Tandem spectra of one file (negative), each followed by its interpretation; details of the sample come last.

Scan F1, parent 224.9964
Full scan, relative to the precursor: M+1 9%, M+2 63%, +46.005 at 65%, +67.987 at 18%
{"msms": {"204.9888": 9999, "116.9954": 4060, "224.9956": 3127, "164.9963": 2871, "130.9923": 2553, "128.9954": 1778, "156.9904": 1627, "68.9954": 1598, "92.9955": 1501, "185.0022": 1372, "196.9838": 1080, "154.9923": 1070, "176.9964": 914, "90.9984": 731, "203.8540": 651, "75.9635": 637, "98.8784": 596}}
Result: Ion formula probably C6H2F7O-. The selected precursor is its M+2 isotope peak. (p = 0.58). Retention time: 416 s. Collision energy 35.

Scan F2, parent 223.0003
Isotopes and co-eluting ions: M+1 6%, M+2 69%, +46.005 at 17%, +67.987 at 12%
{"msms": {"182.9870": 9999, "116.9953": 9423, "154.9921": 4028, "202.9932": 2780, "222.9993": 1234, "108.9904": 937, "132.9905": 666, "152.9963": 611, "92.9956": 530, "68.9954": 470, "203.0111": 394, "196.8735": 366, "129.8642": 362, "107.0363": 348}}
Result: Ion C6H2F7O-, likely [M-H]- of C6H3F7O; structure open. (p = 0.91). Retention time: 416 s. Collision energy 35.
Peak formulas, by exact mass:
- 68.9954 = CF3-
- 92.9956 = C3F3-
- 108.9904 = C3F3O-
- 116.9953 = C5F3-
- 152.9963 = C5HF4O-
- 154.9921 = C5F5-
- 202.9932 = C6HF6O-
- 222.9993 = C6H2F7O- (precursor)

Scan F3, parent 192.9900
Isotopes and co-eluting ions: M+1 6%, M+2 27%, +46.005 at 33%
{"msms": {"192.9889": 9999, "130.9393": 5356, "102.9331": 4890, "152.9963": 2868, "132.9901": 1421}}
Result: Likely inorganic or metal-containing ion. (p = 0.80). Retention time: 417 s. Collision energy 35.

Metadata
Organism: Homo sapiens
MS platform: Thermo Orbitrap Fusion Lumos Tribrid
Preparation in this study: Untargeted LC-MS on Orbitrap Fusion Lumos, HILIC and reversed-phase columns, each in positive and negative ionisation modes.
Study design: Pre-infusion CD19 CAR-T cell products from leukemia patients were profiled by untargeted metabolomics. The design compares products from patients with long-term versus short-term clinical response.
Sample metadata: clinical group: leukemia; method: reversed-phase negative mode; material: pre-infusion CD19 CAR-T cells; sample source: CAR-T cells
Title: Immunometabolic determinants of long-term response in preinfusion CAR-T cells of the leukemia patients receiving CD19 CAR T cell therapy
